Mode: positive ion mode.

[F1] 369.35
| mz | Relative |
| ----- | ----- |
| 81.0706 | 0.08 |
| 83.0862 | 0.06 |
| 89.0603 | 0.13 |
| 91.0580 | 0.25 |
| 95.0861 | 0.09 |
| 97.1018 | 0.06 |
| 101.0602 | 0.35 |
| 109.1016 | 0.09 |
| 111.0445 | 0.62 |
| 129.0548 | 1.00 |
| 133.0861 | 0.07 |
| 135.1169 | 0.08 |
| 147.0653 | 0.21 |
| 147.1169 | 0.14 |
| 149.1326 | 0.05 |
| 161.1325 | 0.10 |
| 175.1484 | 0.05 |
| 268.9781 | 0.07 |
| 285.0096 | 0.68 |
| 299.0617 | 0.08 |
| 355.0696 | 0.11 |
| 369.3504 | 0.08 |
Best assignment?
Reads as siloxane background ion. It comes off at 55.7 min.

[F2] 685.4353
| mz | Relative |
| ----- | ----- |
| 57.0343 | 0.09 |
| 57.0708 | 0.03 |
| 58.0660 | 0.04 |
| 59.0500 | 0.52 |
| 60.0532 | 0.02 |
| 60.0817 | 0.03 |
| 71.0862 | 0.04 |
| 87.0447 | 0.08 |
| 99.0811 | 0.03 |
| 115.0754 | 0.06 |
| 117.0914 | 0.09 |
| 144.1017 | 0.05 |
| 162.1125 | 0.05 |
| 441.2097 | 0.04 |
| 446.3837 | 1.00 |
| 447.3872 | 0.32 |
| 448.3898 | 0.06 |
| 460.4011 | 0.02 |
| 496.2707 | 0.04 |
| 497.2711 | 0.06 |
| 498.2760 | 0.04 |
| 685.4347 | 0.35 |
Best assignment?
Low-mass fragments fit 117.0914 C6H13O2+, 115.0754 C6H11O2+, 87.0447 C4H7O2+, 59.0500 C3H7O+, 57.0343 C3H5O+. It comes off at 55.5 min.

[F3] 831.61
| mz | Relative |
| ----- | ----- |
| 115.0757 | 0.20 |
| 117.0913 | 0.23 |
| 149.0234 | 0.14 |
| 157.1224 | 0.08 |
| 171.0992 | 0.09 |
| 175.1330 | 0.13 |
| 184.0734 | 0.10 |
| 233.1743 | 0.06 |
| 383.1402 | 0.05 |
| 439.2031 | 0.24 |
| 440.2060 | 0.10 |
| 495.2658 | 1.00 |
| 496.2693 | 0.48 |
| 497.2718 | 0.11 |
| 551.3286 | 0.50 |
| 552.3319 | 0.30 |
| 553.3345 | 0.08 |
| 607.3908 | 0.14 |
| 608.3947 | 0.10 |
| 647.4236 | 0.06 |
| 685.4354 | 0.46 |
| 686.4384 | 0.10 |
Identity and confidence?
Low-mass fragments fit 117.0913 C6H13O2+, 115.0757 C6H11O2+. It comes off at 55.5 min.

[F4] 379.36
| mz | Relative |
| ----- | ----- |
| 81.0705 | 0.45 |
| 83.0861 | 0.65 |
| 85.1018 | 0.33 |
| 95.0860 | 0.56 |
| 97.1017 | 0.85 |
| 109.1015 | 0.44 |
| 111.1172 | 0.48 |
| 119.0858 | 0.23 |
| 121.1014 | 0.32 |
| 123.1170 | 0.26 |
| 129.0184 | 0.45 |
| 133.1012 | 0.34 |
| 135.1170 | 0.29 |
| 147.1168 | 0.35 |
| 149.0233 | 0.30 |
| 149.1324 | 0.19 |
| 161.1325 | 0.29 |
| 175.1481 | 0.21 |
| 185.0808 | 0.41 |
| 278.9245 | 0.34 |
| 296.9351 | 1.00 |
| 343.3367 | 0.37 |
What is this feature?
Low-mass fragments fit 111.1172 C8H15+, 97.1017 C7H13+, 95.0860 C7H11+, 83.0861 C6H11+, 81.0705 C6H9+. It comes off at 55.5 min.

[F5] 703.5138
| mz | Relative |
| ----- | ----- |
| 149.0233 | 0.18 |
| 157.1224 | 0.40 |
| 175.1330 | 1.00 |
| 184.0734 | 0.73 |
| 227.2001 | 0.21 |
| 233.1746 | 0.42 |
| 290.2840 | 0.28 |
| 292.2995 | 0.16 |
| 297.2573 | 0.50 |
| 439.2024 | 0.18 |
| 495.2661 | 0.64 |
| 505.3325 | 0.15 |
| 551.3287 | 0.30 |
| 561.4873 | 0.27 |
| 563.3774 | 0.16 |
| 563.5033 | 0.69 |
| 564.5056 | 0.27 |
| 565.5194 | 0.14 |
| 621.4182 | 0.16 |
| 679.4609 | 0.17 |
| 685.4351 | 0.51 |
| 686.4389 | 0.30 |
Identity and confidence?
Unassigned. It comes off at 55.7 min.

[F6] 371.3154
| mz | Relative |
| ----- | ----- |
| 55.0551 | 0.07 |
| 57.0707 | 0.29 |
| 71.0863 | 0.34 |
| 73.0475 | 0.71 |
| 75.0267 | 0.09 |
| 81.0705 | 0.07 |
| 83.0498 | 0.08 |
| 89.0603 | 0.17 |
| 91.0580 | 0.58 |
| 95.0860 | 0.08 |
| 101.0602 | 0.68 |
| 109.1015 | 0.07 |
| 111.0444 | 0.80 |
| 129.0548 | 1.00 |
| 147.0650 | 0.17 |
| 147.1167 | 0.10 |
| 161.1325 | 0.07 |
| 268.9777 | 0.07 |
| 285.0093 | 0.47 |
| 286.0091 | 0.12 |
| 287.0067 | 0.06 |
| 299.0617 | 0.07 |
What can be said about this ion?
Low-mass fragments fit 129.0548 C6H9O3+, 111.0444 C6H7O2+, 101.0602 C5H9O2+, 71.0863 C5H11+, 57.0707 C4H9+. It comes off at 55.7 min.

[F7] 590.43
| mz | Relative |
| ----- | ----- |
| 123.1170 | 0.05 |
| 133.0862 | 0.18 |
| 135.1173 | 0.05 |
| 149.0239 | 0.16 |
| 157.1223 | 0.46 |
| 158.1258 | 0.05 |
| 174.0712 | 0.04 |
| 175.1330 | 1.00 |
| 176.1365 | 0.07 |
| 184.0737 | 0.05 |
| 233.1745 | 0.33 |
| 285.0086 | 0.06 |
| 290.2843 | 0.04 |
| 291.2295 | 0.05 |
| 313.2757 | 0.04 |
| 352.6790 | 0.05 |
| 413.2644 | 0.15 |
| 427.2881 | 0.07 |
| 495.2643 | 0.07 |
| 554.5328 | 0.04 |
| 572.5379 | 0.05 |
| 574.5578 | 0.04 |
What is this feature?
Low-mass fragments fit 135.1173 C10H15+. It comes off at 55.5 min.

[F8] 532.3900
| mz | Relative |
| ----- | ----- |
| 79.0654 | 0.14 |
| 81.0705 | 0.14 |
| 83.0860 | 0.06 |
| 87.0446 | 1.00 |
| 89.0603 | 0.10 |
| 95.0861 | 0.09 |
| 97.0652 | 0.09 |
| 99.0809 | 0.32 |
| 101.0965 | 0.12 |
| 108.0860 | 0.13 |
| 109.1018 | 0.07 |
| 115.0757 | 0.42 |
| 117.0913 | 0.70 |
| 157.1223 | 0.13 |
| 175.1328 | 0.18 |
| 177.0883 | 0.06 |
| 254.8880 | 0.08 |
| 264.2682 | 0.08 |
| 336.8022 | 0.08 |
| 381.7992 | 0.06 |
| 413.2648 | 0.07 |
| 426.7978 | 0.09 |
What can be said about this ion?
Low-mass fragments fit 117.0913 C6H13O2+, 115.0757 C6H11O2+, 99.0809 C6H11O+, 87.0446 C4H7O2+, 81.0705 C6H9+. It comes off at 55.6 min.

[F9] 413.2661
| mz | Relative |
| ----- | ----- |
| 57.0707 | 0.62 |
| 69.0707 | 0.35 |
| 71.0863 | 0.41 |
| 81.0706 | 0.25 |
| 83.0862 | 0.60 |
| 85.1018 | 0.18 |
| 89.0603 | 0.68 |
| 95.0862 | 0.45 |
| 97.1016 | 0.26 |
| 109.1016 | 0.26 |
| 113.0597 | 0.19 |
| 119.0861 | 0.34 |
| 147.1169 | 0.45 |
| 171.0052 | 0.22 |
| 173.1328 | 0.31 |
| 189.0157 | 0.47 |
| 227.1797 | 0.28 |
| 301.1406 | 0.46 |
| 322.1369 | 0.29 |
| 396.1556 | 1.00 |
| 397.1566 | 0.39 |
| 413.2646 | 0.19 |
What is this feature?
Low-mass fragments fit 147.1169 C11H15+, 95.0862 C7H11+, 89.0603 C4H9O2+, 83.0862 C6H11+, 57.0707 C4H9+. It comes off at 55.9 min.

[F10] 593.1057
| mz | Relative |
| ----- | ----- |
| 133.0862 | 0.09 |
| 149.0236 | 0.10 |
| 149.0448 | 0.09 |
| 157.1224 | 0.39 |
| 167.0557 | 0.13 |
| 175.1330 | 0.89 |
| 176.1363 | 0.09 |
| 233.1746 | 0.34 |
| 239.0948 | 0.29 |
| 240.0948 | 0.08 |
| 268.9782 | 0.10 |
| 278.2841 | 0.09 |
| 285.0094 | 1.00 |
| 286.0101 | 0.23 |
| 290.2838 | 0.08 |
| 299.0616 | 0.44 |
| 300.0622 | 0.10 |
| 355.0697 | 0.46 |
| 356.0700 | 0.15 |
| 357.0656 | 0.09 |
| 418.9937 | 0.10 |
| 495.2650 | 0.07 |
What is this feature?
Reads as siloxane background ion. It comes off at 55.8 min.

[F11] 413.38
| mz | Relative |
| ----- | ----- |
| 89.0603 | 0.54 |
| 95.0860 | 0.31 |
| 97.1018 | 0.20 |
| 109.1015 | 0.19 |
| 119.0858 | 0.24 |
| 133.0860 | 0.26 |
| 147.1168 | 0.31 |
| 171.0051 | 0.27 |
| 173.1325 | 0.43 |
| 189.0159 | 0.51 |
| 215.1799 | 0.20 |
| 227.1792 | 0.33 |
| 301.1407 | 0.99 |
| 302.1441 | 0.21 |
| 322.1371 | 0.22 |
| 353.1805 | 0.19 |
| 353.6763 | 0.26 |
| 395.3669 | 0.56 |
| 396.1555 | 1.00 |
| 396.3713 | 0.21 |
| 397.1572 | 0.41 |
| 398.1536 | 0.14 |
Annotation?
Low-mass fragments fit 119.0858 C9H11+, 109.1015 C8H13+, 97.1018 C7H13+, 95.0860 C7H11+, 89.0603 C4H9O2+. It comes off at 55.8 min.

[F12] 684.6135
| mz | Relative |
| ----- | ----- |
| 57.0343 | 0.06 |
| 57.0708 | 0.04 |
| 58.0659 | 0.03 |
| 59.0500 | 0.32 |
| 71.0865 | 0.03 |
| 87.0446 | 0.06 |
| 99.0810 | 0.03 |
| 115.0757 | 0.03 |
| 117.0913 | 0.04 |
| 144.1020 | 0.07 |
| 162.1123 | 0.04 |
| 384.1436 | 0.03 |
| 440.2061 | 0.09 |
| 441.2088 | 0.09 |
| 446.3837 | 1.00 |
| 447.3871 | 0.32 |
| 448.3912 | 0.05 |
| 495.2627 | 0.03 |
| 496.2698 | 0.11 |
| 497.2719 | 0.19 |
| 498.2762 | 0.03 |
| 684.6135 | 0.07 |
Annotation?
Low-mass fragments fit 87.0446 C4H7O2+, 59.0500 C3H7O+, 57.0343 C3H5O+. It comes off at 55.5 min.

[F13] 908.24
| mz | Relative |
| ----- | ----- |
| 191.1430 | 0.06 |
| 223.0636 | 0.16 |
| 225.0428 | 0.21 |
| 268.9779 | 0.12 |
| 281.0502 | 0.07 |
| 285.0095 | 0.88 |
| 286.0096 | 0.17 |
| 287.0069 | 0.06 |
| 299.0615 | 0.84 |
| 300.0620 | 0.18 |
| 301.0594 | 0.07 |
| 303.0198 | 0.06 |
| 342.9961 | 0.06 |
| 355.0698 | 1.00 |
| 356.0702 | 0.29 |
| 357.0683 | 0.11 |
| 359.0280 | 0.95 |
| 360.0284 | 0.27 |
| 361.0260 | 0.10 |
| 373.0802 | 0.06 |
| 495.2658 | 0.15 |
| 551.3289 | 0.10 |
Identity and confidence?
Reads as siloxane background ion. It comes off at 55.4 min.

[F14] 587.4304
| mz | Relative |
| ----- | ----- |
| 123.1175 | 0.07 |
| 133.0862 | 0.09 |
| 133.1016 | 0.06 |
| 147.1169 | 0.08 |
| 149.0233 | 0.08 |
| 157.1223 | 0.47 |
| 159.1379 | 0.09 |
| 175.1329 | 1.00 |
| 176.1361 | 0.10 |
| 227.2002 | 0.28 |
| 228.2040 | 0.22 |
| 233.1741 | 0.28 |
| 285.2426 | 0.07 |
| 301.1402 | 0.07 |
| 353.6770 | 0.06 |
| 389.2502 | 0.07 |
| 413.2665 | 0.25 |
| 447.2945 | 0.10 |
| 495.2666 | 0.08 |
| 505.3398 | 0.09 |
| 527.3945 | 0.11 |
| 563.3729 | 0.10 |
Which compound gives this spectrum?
Low-mass fragments fit 147.1169 C11H15+, 123.1175 C9H15+. It comes off at 55.7 min.

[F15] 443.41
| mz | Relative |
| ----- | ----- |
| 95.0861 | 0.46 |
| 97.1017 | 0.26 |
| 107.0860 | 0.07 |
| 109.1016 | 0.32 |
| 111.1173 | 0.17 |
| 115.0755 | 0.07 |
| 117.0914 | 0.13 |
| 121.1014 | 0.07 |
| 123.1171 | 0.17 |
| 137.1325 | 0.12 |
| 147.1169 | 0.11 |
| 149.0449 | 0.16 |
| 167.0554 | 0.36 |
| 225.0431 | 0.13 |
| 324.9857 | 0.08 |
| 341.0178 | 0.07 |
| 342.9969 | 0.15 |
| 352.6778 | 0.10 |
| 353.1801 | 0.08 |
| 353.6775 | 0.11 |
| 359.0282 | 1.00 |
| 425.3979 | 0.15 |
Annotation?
Low-mass fragments fit 123.1171 C9H15+, 111.1173 C8H15+, 109.1016 C8H13+, 97.1017 C7H13+, 95.0861 C7H11+. It comes off at 55.7 min.

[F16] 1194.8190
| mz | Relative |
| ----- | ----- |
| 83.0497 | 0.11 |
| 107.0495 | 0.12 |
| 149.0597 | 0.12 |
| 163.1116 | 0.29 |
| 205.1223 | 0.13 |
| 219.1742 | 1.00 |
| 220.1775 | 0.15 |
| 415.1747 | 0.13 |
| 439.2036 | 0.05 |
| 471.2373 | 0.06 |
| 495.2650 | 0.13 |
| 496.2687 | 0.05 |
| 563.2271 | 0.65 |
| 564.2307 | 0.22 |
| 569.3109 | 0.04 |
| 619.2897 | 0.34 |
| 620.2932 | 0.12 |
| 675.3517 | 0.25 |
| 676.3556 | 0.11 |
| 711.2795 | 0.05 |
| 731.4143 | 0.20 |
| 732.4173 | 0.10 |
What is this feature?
Low-mass fragments fit 107.0495 C7H7O+, 83.0497 C5H7O+. It comes off at 55.8 min.

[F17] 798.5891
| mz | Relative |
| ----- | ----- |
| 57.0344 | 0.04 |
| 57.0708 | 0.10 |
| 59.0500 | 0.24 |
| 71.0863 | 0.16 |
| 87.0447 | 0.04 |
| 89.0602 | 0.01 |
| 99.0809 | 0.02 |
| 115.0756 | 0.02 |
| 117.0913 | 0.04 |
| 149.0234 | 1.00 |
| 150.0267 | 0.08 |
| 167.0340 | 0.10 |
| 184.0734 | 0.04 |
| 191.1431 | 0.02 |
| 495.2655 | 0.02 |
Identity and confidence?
Low-mass fragments fit 71.0863 C5H11+, 59.0500 C3H7O+. It comes off at 55.4 min.

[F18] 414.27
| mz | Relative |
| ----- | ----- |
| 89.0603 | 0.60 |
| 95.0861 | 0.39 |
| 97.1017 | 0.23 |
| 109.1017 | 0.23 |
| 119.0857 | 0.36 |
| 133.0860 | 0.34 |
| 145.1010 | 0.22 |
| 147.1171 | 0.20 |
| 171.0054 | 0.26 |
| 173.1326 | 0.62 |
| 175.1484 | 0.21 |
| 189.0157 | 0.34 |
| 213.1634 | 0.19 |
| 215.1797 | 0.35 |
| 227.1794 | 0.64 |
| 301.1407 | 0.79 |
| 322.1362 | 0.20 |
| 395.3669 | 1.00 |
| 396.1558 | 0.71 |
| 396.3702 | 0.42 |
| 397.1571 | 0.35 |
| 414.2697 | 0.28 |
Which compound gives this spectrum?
Low-mass fragments fit 119.0857 C9H11+, 109.1017 C8H13+, 97.1017 C7H13+, 95.0861 C7H11+, 89.0603 C4H9O2+. It comes off at 55.7 min.

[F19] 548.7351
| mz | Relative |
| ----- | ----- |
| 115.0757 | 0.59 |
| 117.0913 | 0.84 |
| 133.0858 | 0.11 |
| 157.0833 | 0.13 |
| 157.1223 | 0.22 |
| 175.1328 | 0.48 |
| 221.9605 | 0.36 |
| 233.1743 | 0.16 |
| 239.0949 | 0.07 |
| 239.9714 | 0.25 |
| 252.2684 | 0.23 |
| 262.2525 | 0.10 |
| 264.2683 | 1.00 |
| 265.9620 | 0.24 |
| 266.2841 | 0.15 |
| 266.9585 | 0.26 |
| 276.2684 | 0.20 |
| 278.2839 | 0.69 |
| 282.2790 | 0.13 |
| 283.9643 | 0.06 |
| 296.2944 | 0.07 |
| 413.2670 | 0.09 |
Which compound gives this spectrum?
Low-mass fragments fit 117.0913 C6H13O2+, 115.0757 C6H11O2+. It comes off at 55.6 min.

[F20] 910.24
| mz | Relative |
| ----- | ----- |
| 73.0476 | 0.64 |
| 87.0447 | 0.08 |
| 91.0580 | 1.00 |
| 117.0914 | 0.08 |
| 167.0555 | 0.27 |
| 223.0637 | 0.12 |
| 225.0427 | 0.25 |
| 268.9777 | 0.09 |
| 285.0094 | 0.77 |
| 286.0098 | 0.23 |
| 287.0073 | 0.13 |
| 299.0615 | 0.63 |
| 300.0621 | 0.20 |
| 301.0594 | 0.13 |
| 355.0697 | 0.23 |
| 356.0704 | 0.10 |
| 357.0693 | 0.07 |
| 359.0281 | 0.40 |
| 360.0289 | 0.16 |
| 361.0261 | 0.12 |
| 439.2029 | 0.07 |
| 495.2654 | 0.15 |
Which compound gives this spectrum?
Reads as siloxane background ion. It comes off at 55.5 min.

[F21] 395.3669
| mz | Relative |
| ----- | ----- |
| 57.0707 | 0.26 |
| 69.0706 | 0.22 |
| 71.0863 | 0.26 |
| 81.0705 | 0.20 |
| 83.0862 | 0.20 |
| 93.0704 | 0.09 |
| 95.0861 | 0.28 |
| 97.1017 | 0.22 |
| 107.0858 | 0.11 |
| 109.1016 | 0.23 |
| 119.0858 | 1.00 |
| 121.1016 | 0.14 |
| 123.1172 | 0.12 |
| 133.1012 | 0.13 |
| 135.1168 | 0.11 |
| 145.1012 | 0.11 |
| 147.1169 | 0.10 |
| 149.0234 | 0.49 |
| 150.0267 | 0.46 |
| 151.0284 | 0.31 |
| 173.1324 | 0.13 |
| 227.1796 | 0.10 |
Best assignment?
Low-mass fragments fit 119.0858 C9H11+, 109.1016 C8H13+, 97.1017 C7H13+, 95.0861 C7H11+, 71.0863 C5H11+. It comes off at 55.5 min.

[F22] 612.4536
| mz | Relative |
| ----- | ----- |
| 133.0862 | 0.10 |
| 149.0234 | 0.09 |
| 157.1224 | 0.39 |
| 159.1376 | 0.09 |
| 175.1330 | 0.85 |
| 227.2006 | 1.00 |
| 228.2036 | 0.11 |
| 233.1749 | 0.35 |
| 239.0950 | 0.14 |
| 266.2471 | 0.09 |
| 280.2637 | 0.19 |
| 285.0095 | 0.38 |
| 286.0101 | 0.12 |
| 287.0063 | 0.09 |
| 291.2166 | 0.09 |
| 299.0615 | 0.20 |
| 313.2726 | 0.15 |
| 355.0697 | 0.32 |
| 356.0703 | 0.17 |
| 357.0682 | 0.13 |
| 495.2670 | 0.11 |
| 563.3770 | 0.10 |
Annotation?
Unknown. It comes off at 55.7 min.

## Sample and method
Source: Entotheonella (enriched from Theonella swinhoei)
Mass spectrometer: Q Exactive
Preparation in this study: Whole sponge extracts and extracts of Entotheonella-enriched cell fractions from differential centrifugation; UPLC-MS/MS or nanoLC-MS/MS on a Q Exactive.
Project: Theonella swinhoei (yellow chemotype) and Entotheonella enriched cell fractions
